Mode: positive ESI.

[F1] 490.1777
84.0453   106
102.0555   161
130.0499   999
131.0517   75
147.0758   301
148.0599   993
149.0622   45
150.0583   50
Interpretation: Probably not a sample metabolite as such: magnesium adduct ion, MgC17H30N4O11+. tR 0.3 min.

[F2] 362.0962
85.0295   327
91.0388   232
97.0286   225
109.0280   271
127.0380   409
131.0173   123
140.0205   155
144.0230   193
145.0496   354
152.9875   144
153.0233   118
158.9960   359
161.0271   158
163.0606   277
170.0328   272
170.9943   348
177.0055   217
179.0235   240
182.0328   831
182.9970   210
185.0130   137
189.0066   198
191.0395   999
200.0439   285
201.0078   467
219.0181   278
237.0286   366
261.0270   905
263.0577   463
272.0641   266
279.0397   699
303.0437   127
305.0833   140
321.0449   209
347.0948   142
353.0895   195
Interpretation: Neutral losses: C6H10O5 to 200.0439, C6H12O6 to 182.0328. Small ions: 97.0286 C5H5O2+, 91.0388 C3H7O3+. Formula: undetermined. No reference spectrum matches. tR 0.4 min.

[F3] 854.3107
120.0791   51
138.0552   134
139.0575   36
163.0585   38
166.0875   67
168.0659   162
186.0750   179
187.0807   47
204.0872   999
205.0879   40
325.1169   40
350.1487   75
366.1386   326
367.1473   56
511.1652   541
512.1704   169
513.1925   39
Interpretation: [M+H]+ of C32H55NO25; probably Glycan LNFP I, CC(=O)NC1C(OC2C(O)C(CO)OC(OC3C(CO)OC(O)C(O)C3O)C2O)OC(CO)C(O)C1OC1OC(CO)C(O)C(O)C1OC1OC(C)C(O)C(O)C1O or a near isomer. Likely class: Organooxygen compounds. A better scan would help confirm this. tR 0.6 min.
Assigned peaks: 138.0552 C7H8NO2+ | 168.0659 C8H10NO3+ | 204.0872 C8H14NO5+ | 366.1386 C14H24NO10+ | 367.1473 C29H19+ | 511.1652 C20H31O15+
Possible structures for C32H55NO25 [M+H]+ (probability): CC(=O)NC1C(OC2C(CO)OC(OC3C(CO)OC(O)C(O)C3O)C(O)C2O)OC(CO)C(OC2OC(CO)C(O)C(O)C2O)C1OC1OC(C)C(O)C(O)C1O 0.05 | Glycan LNFP III, CC(=O)NC1C(OC2C(O)C(CO)OC(OC3C(CO)OC(O)C(O)C3O)C2O)OC(CO)C(OC2OC(CO)C(O)C(O)C2O)C1OC1OC(C)C(O)C(O)C1O 0.05 | Glycan LNFP I, CC(=O)NC1C(OC2C(O)C(CO)OC(OC3C(CO)OC(O)C(O)C3O)C2O)OC(CO)C(O)C1OC1OC(CO)C(O)C(O)C1OC1OC(C)C(O)C(O)C1O 0.04 | Lacto-N-fucopentaose-2, CC(=O)NC1C(OC2C(O)C(CO)OC(OC(C(O)CO)C(O)C(O)C=O)C2O)OC(CO)C(OC2OC(C)C(O)C(O)C2O)C1OC1OC(CO)C(O)C(O)C1O 0.04 | CC(=O)NC1C(OC2C(O)C(CO)OC(OC3C(CO)OC(O)C(O)C3O)C2O)OC(CO)C(OC2OC(C)C(O)C(O)C2O)C1OC1OC(CO)C(O)C(O)C1O 0.03 | other 0.79

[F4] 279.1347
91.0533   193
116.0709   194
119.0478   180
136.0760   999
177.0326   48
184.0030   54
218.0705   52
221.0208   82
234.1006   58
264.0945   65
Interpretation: [M+H]+ of C14H18N2O4; probably tyrosyl-proline, NC(Cc1ccc(O)cc1)C(=O)N1CCCC1C(=O)O or a near isomer. Likely class: Carboxylic acids and derivatives. A better scan would help confirm this. tR 0.7 min.
Assigned peaks: 91.0533 C7H7+ | 116.0709 C5H10NO2+ | 136.0760 C8H10NO+
Possible structures for C14H18N2O4 [M+H]+ (probability): tyrosyl-proline, NC(Cc1ccc(O)cc1)C(=O)N1CCCC1C(=O)O 0.88 | other 0.12

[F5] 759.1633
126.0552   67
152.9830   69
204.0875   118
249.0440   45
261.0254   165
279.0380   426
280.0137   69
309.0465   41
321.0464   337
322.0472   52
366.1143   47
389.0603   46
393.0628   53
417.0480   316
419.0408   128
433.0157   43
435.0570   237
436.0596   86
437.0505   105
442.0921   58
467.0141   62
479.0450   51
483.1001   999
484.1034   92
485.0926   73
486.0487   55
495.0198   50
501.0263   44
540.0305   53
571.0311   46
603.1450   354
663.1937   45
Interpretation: Neutral losses: C12H20O10 to 435.0570. Small ions: 126.0552 C6H8NO2+. Formula: undetermined. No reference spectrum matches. tR 0.7 min.

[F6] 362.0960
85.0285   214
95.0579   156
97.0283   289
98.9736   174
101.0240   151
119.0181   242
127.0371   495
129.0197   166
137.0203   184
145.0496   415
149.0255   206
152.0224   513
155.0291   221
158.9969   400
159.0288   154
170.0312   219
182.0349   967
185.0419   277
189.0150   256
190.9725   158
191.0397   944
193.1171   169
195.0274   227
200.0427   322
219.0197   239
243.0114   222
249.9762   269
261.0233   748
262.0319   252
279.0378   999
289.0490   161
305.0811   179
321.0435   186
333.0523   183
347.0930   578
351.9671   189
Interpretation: Neutral losses: C6H10O5 to 200.0427. Small ions: 101.0240 C4H5O3+, 85.0285 C4H5O2+. Formula: undetermined. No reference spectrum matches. tR 0.9 min.

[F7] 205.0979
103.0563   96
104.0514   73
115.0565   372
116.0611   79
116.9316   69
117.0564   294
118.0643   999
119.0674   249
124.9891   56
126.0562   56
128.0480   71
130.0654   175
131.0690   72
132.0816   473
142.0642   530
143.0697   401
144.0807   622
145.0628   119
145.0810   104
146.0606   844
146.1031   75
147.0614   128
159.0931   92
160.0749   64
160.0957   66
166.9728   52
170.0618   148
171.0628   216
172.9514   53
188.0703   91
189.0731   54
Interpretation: Ion C11H13N2O2+, likely [M+H]+ of C11H12N2O2; structure open. A better scan would help confirm this. tR 0.9 min.
Assigned peaks: 117.0564 C8H7N+• | 118.0643 C8H8N+ | 130.0654 C9H8N+ | 132.0816 C9H10N+ | 142.0642 C10H8N+ | 144.0807 C10H10N+ | 146.0606 C9H8NO+ | 160.0749 C10H10NO+ | 188.0703 C11H10NO2+
Possible structures for C11H12N2O2 [M+H]+ (probability): Tryptophan, NC(Cc1c[nH]c2ccccc12)C(=O)O 0.30 | other 0.70

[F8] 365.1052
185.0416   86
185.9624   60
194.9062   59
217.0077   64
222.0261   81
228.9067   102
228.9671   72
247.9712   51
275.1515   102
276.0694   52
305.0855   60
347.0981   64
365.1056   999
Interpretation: Ion C12H22NaO11+, likely [M+Na]+ of C12H22O11; structure open. tR 1.3 min.

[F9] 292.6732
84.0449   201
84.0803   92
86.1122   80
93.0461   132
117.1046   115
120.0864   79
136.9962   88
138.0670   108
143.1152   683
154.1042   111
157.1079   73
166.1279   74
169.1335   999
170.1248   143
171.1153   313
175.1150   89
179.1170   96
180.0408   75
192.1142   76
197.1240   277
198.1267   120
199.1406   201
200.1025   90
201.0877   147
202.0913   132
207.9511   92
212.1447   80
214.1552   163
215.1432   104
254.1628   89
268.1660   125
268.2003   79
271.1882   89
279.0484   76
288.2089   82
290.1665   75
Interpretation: Small ions: 84.0803 C5H10N+, 84.0449 C4H6NO+. Formula: undetermined. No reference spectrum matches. tR 2.5 min.

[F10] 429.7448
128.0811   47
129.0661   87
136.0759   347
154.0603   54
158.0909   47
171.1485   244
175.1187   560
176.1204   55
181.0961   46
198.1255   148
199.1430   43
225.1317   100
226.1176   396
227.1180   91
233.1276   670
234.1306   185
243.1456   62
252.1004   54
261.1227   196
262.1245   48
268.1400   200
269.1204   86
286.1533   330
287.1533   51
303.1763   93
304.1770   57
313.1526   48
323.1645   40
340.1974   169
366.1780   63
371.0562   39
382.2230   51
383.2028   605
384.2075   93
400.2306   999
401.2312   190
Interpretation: Small ions: 154.0603 C6H8N3O2+, 136.0759 C8H10NO+, 129.0661 C5H9N2O2+. Formula: undetermined. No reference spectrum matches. tR 2.6 min.

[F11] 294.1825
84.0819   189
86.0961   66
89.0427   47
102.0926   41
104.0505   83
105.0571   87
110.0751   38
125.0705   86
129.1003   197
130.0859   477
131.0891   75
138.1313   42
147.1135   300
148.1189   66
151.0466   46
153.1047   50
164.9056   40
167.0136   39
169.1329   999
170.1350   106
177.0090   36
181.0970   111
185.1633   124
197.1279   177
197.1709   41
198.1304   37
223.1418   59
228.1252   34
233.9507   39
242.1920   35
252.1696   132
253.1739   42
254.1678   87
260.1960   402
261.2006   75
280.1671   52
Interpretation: Neutral losses: H2S to 260.1960. Small ions: 86.0961 C5H12N+. Formula: undetermined. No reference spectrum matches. tR 2.7 min.

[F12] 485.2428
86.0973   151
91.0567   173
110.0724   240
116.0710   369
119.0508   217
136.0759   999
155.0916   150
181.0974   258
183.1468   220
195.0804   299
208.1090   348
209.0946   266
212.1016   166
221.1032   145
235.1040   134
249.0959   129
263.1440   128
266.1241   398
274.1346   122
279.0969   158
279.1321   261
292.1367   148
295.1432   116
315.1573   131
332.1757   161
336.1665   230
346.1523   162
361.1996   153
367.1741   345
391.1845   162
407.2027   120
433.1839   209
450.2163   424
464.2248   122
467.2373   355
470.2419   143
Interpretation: Small ions: 136.0759 C8H10NO+, 116.0710 C5H10NO2+, 86.0973 C5H12N+. Formula: undetermined. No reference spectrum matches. tR 2.8 min.

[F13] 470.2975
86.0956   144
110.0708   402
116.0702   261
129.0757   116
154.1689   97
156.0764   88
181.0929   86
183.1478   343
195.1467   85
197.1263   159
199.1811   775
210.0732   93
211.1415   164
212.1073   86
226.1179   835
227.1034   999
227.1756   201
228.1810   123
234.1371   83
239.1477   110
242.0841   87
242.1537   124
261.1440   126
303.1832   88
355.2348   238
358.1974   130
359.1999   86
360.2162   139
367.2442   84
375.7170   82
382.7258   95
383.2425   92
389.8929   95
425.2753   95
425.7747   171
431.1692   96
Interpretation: Tentative composition C22H40N5O6+. tR 2.9 min.
Assigned peaks: 86.0956 C5H12N+ | 110.0708 C5H8N3+ | 116.0702 C5H10NO2+ | 156.0764 C6H10N3O2+ | 181.0929 C4H13N4O4+ | 197.1263 C8H15N5O+• | 199.1811 C11H23N2O+ | 212.1073 C14H14NO+ | 227.1034 C10H15N2O4+ | 227.1756 C12H23N2O2+ | 228.1810 C10H22N5O+ | 242.1537 C16H20NO+ | 261.1440 C11H21N2O5+ | 355.2348 C17H31N4O4+ | 358.1974 C16H28N3O6+ | 425.2753 C21H37N4O5+
Possible structures for C22H39N5O6 [M+H]+ (probability): Gln-Leu-Leu-Pro, CC(C)CC(NC(=O)C(N)CCC(N)=O)C(=O)NC(CC(C)C)C(=O)N1CCCC1C(=O)O 0.15 | other 0.85

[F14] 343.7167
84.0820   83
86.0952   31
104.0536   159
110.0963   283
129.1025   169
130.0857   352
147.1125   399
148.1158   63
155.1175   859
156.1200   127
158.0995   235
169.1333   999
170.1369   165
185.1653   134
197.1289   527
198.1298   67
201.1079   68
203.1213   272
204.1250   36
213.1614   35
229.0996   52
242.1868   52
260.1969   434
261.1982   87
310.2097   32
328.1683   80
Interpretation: Small ions: 129.1025 C6H13N2O+, 110.0963 C7H12N+. Formula: undetermined. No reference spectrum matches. tR 3.0 min.

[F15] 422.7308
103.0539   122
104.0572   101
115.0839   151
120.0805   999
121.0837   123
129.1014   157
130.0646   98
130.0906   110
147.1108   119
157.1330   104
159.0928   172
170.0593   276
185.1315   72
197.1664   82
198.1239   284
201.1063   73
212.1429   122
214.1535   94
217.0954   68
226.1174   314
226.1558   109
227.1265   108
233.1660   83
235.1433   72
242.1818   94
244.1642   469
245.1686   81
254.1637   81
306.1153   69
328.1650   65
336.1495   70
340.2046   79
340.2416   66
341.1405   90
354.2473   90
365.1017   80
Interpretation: Small ions: 130.0646 C9H8N+, 120.0805 C8H10N+, 103.0539 C8H7+. Formula: undetermined. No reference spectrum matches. tR 3.0 min.

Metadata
Sample origin: Homo sapiens
Instrument: maXis
Sample: clinical group: healthy; material: breast milk; method: positive ESI, C18 RP-UPLC, maXis Impact, 5 uL injection; extract: methanol-water (4:1)
Keywords: breast milk, GNPS, SEED CMI
MassIVE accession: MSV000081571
